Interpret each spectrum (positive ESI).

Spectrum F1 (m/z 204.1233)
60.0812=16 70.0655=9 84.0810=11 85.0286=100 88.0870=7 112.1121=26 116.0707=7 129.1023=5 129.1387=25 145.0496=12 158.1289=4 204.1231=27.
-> [M]+ of C9H18NO4; a weak lead is Acetylcarnitine, CC(=O)OC(CC(=O)O)C[N+](C)(C)C or something close to it. Confidence 0.68. It comes off at 0.3 min.
Peaks:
60.0812 C3H10N+
70.0655 C4H8N+
84.0810 C5H10N+
85.0286 C4H5O2+
112.1121 C7H14N+ (C2H4O4 lost)
116.0707 C5H10NO2+ (C4H8O2 lost)
145.0496 C6H9O4+ (C3H9N lost)
204.1231 C9H18NO4+ (precursor)
Possible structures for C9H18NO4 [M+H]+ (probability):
0.30 Acetylcarnitine, CC(=O)OC(CC(=O)O)C[N+](C)(C)C
0.70 none of these

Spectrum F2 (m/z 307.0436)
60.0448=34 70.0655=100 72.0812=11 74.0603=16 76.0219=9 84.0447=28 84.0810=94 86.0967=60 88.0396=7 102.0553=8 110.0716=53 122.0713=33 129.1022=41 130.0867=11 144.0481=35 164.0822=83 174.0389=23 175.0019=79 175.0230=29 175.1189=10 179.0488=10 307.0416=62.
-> Losses from the precursor: C5H8O4 to 175.0019. Fragments with one fitting formula: 130.0867 C6H12NO2+, 122.0713 C6H8N3+, 110.0716 C5H8N3+, 102.0553 C4H8NO2+, 88.0396 C3H6NO2+, 86.0967 C5H12N+, 84.0810 C5H10N+, 84.0447 C4H6NO+, 74.0603 C3H8NO+, 72.0812 C4H10N+, 70.0655 C4H8N+, 60.0448 C2H6NO+. Often a marker: 110.0716 (histidine immonium), 86.0967 (leucine or isoleucine immonium), 84.0810 (lysine or pipecolate immonium); isomers are possible. Candidate ion formulas, none certain: C8H12N4O7P+ 0.31. It comes off at 0.3 min.

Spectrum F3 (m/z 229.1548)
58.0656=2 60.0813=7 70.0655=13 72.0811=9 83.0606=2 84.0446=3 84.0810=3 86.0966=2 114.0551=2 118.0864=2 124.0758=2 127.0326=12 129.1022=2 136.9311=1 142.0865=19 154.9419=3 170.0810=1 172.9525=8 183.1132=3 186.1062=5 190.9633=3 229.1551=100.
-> Tentatively Tmap, CC(C(=O)N1CCCC1C(=O)[O-])[N+](C)(C)C (C11H21N2O3, [M]+). Class: Carboxylic acids and derivatives. This scan alone may not settle the call. Confidence 0.67. It comes off at 0.3 min.
Peaks:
58.0656 C3H8N+
60.0813 C3H10N+
70.0655 C4H8N+
72.0811 C4H10N+
83.0606 C4H7N2+
84.0446 C4H6NO+
84.0810 C5H10N+
86.0966 C5H12N+
114.0551 C5H8NO2+
118.0864 C5H12NO2+
124.0758 C7H10NO+
129.1022 C6H13N2O+
142.0865 C7H12NO2+ (C4H9NO lost)
170.0810 C8H12NO3+ (C3H9N lost)
183.1132 C9H15N2O2+ (C2H6O lost)
229.1551 C11H21N2O3+ (precursor)
Possible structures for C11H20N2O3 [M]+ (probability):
0.67 Tmap, CC(C(=O)N1CCCC1C(=O)[O-])[N+](C)(C)C
0.33 none of these

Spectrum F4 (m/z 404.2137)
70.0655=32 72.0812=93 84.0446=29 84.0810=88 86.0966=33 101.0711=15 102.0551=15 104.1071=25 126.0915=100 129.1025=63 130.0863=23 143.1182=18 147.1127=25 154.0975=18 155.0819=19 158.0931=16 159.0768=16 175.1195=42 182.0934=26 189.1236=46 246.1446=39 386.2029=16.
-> Tentative composition C16H30N5O7+. This scan alone may not settle the call. Confidence 0.77. It comes off at 0.3 min.
Peaks:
70.0655 C4H8N+
72.0812 C4H10N+
84.0446 C4H6NO+
84.0810 C5H10N+
86.0966 C5H12N+
101.0711 C4H9N2O+
102.0551 C4H8NO2+
104.1071 C5H14NO+
126.0915 C7H12NO+
129.1025 C6H13N2O+
130.0863 C6H12NO2+
143.1182 C7H15N2O+
147.1127 C6H15N2O2+
154.0975 C7H12N3O+
155.0819 C7H11N2O2+
158.0931 C6H12N3O2+
159.0768 C6H11N2O3+
175.1195 C6H15N4O2+
182.0934 C8H12N3O2+
189.1236 C8H17N2O3+
246.1446 C10H20N3O4+
386.2029 C16H28N5O6+ (H2O lost)
Possible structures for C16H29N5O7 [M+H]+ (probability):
0.09 CC(NC(=O)C(N)C(C)C)C(=O)NC(CCC(N)=O)C(=O)NC(CO)C(=O)O
0.04 CC(NC(=O)C(N)CCC(N)=O)C(=O)NC(C(=O)NC(CO)C(=O)O)C(C)C (in silico)
0.87 none of these

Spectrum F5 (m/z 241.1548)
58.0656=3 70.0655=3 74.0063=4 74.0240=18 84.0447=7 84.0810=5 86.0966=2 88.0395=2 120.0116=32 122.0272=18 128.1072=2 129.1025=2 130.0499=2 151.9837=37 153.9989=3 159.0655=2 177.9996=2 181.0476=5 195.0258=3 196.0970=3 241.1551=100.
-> Ion formula C12H21N2O3+; adduct and structure open. This scan alone may not settle the call. It comes off at 0.3 min.

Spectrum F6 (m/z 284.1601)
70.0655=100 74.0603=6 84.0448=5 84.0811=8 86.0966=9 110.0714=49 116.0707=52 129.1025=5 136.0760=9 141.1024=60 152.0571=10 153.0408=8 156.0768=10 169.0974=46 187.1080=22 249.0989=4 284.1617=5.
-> [M+H]+ of C13H21N3O4; a weak lead is Pro-Ala-Pro, CC(NC(=O)C1CCCN1)C(=O)N1CCCC1C(=O)O or something close to it. Class: Polypeptides. Confidence 0.66. It comes off at 0.4 min.
Peaks:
70.0655 C4H8N+
74.0603 C3H8NO+
84.0448 C4H6NO+
84.0811 C5H10N+
86.0966 C5H12N+
110.0714 C5H8N3+
116.0707 C5H10NO2+
129.1025 C6H13N2O+
136.0760 C8H10NO+
141.1024 C7H13N2O+
156.0768 C6H10N3O2+
169.0974 C8H13N2O2+
187.1080 C8H15N2O3+ (C5H7NO lost)
284.1617 C13H22N3O4+ (precursor)
Possible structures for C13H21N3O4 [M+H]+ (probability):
0.66 Pro-Ala-Pro, CC(NC(=O)C1CCCN1)C(=O)N1CCCC1C(=O)O
0.34 none of these

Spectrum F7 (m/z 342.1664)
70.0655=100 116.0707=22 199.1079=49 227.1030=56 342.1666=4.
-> Likely Pro-Glu-Pro, O=C(O)CCC(NC(=O)C1CCCN1)C(=O)N1CCCC1C(=O)O or a close isomer (C15H23N3O6, [M+H]+). Class: Polypeptides. Confidence 0.73. It comes off at 0.4 min.
Peaks:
70.0655 C4H8N+
116.0707 C5H10NO2+
199.1079 C9H15N2O3+
227.1030 C10H15N2O4+
342.1666 C15H24N3O6+ (precursor)
Possible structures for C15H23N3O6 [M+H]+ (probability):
0.73 Pro-Glu-Pro, O=C(O)CCC(NC(=O)C1CCCN1)C(=O)N1CCCC1C(=O)O
0.27 none of these

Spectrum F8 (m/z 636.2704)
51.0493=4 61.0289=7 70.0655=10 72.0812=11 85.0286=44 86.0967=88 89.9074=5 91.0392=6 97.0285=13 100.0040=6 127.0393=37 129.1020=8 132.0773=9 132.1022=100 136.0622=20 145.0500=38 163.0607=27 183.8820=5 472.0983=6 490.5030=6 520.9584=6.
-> Fragments with one fitting formula: 163.0607 C6H11O5+, 145.0500 C6H9O4+, 136.0622 C5H6N5+, 132.1022 C6H14NO2+, 129.1020 C6H13N2O+, 127.0393 C6H7O3+, 97.0285 C5H5O2+, 91.0392 C3H7O3+, 86.0967 C5H12N+, 85.0286 C4H5O2+, 72.0812 C4H10N+, 70.0655 C4H8N+, 61.0289 C2H5O2+. Often a marker: 163.0607 (hexose oxonium), 136.0622 (protonated adenine), 86.0967 (leucine or isoleucine immonium); isomers are possible. Candidate ion formulas, none certain: C37H38N3O7+ 0.14; C29H42N5O9S+ 0.08. It comes off at 0.4 min.

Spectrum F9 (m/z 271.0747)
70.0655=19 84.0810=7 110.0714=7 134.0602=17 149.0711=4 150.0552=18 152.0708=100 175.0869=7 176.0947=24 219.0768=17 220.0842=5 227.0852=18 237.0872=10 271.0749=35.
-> Tentatively Cc1ncc(CO)c(C2NC(C(=O)O)CS2)c1O (C11H14N2O4S, [M+H]+). Confidence 0.54. It comes off at 0.4 min.
Peaks:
70.0655 C4H8N+
84.0810 C5H10N+
134.0602 C8H8NO+
149.0711 C8H9N2O+
150.0552 C8H8NO2+
152.0708 C8H10NO2+
175.0869 C10H11N2O+ (CH4O3S lost)
176.0947 C10H12N2O+•
219.0768 C11H11N2O3+ (H4OS lost)
227.0852 C10H15N2O2S+ (CO2 lost)
237.0872 C11H13N2O4+ (H2S lost)
271.0749 C11H15N2O4S+ (precursor)
Possible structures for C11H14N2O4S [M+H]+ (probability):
0.54 Cc1ncc(CO)c(C2NC(C(=O)O)CS2)c1O
0.07 Cc1ncc(CO)c(C=NC(CS)C(=O)O)c1O (in silico)
0.39 none of these

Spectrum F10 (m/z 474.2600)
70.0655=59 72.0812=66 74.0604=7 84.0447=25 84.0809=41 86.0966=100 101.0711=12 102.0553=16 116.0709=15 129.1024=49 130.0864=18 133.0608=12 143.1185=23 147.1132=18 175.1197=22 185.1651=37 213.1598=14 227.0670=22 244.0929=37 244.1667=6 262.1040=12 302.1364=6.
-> Ion C25H36N3O6+, likely [M+H]+ of C25H35N3O6; structure open. This scan alone may not settle the call. Confidence 0.71. It comes off at 0.4 min.
Peaks:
70.0655 C4H8N+
72.0812 C4H10N+
74.0604 C3H8NO+
84.0447 C4H6NO+
84.0809 C5H10N+
86.0966 C5H12N+
101.0711 C4H9N2O+
102.0553 C4H8NO2+
116.0709 C5H10NO2+
129.1024 C6H13N2O+
130.0864 C6H12NO2+
133.0608 C4H9N2O3+
143.1185 C7H15N2O+
147.1132 C6H15N2O2+
185.1651 C10H21N2O+
213.1598 C11H21N2O2+
227.0670 C9H11N2O5+
244.0929 C9H14N3O5+
244.1667 C11H22N3O3+
262.1040 C9H16N3O6+
Possible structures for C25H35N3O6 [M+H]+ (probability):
0.28 CC(C)N(CC(O)COc1ccc(CC(N)=O)cc1)CC(O)COc1ccc(CC(N)=O)cc1
0.72 none of these

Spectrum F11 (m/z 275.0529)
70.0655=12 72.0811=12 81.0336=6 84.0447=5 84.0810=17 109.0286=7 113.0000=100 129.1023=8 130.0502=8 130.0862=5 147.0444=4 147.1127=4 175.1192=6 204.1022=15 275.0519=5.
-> Losses from the precursor: C6H10O5 to 113.0000. Fragments with one fitting formula: 130.0862 C6H12NO2+, 130.0502 C5H8NO3+, 109.0286 C6H5O2+, 84.0810 C5H10N+, 84.0447 C4H6NO+, 81.0336 C5H5O+, 72.0811 C4H10N+, 70.0655 C4H8N+. Often a marker: 84.0810 (lysine or pipecolate immonium); isomers are possible. It comes off at 0.4 min.

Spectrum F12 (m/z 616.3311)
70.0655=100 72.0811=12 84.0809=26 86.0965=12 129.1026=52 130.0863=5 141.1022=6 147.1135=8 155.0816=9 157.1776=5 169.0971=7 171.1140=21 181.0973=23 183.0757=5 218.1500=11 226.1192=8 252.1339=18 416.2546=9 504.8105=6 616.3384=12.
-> Ion C26H46N7O10+, likely [M+H]+ of C26H45N7O10; structure open. Class: Polypeptides. This scan alone may not settle the call. Confidence 0.82. It comes off at 0.4 min.
Peaks:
70.0655 C4H8N+
72.0811 C4H10N+
84.0809 C5H10N+
86.0965 C5H12N+
129.1026 C6H13N2O+
130.0863 C6H12NO2+
141.1022 C7H13N2O+
147.1135 C6H15N2O2+
155.0816 C7H11N2O2+
169.0971 C8H13N2O2+
181.0973 C9H13N2O2+
218.1500 C9H20N3O3+
226.1192 C10H16N3O3+
252.1339 C12H18N3O3+
416.2546 C23H34N3O4+
Possible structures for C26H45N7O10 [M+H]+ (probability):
0.16 CC(=O)NC(CO)C(=O)NCC(=O)NC(CO)C(=O)N1CCCC1C(=O)NC(C(=O)NC(CCCCN)C(=O)O)C(C)C (in silico)
0.84 none of these

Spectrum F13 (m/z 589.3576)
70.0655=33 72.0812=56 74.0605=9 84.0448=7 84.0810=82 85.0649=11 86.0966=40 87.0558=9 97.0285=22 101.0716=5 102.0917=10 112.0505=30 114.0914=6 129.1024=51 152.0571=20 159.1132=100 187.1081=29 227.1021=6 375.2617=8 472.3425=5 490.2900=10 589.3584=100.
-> Tentative composition C26H49N6O9+. This ion alone may not settle the call. Confidence 0.54. It comes off at 0.4 min.
Peaks:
70.0655 C4H8N+
72.0812 C4H10N+
74.0605 C3H8NO+
84.0448 C4H6NO+
84.0810 C5H10N+
85.0649 C5H9O+
86.0966 C5H12N+
87.0558 C3H7N2O+
97.0285 C5H5O2+
101.0716 C4H9N2O+
102.0917 C5H12NO+
112.0505 C4H6N3O+
114.0914 C6H12NO+
129.1024 C6H13N2O+
152.0571 C5H6N5O+
159.1132 C7H15N2O2+
187.1081 C8H15N2O3+
227.1021 C10H15N2O4+
589.3584 C26H49N6O9+ (precursor)

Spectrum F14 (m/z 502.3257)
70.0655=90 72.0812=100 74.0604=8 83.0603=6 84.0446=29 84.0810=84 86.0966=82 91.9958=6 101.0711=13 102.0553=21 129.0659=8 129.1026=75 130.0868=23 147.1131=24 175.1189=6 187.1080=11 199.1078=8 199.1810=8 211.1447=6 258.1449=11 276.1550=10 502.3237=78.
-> Ion C23H44N5O7+, likely [M+H]+ of C23H43N5O7; structure open. Class: Polypeptides. Confidence 0.88. It comes off at 0.4 min.
Peaks:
70.0655 C4H8N+
72.0812 C4H10N+
74.0604 C3H8NO+
83.0603 C4H7N2+
84.0446 C4H6NO+
84.0810 C5H10N+
86.0966 C5H12N+
101.0711 C4H9N2O+
102.0553 C4H8NO2+
129.0659 C5H9N2O2+
129.1026 C6H13N2O+
130.0868 C6H12NO2+
147.1131 C6H15N2O2+
175.1189 C6H15N4O2+
187.1080 C8H15N2O3+
199.1078 C9H15N2O3+
199.1810 C11H23N2O+
211.1447 C11H19N2O2+
258.1449 C11H20N3O4+
276.1550 C11H22N3O5+
502.3237 C23H44N5O7+ (precursor)

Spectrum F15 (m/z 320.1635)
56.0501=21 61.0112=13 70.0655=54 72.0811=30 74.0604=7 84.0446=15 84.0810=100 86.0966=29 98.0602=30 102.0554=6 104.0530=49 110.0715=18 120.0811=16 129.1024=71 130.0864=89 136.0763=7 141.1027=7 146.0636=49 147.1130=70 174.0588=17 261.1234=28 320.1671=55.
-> Fragments with one fitting formula: 147.1130 C6H15N2O2+, 141.1027 C7H13N2O+, 136.0763 C8H10NO+, 130.0864 C6H12NO2+, 129.1024 C6H13N2O+, 120.0811 C8H10N+, 110.0715 C5H8N3+, 102.0554 C4H8NO2+, 98.0602 C5H8NO+, 86.0966 C5H12N+, 84.0810 C5H10N+, 84.0446 C4H6NO+, 74.0604 C3H8NO+, 72.0811 C4H10N+, 70.0655 C4H8N+. Often a marker: 120.0811 (phenylalanine immonium), 110.0715 (histidine immonium), 86.0966 (leucine or isoleucine immonium); isomers are possible. Candidate ion formulas, none certain: C13H26N3O4S+ 0.38. It comes off at 0.4 min.

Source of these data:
Sample origin: Mus musculus
Mass spectrometer: Q Exactive
Preparation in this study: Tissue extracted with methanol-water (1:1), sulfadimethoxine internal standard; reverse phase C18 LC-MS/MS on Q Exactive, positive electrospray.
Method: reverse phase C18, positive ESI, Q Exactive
Extract: methanol-water (1:1)
Project: ABX 3D Mouse Plates 1-16
